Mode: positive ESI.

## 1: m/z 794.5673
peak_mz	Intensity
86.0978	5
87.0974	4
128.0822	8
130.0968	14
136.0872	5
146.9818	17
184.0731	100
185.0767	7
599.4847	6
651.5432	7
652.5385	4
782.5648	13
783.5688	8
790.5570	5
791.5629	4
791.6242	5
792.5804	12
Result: Tentative composition C45H81NO8P+. Observed at 862 s.
Peak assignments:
  184.0731 C5H15NO4P+

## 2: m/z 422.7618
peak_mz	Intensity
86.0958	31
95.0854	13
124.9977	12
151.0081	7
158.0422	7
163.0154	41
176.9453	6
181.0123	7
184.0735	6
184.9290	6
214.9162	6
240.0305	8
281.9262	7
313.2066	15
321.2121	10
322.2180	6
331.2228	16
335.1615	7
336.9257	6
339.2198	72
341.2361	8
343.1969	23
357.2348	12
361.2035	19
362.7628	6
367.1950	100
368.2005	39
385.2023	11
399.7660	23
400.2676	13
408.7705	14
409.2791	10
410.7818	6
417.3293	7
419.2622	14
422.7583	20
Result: By mass alone: 95.0854 C7H11+, 86.0958 C5H12N+. Observed at 883 s.

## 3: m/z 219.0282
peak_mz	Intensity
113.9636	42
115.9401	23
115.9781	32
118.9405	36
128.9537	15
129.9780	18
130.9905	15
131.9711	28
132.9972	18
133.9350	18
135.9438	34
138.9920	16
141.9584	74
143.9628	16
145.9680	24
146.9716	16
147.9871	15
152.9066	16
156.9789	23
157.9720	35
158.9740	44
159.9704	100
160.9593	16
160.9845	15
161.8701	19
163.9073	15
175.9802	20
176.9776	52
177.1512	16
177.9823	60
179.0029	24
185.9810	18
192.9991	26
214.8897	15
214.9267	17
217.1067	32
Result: Reads as inorganic or metal-containing ion. Confidence 0.65. Observed at 898 s.

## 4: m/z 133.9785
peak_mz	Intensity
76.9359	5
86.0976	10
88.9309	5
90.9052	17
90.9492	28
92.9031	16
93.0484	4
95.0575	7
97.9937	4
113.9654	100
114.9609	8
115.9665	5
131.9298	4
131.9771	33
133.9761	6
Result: Reads as inorganic or metal-containing ion. Confidence 0.65. Observed at 901 s.

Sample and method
Organism: Homo sapiens
Mass spectrometer: maXis 4G
Preparation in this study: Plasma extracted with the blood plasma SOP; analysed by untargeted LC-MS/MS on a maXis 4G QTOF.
Material: blood plasma
Clinical group: liver cirrhosis
Title: Nobel twin study blood plasma
Repository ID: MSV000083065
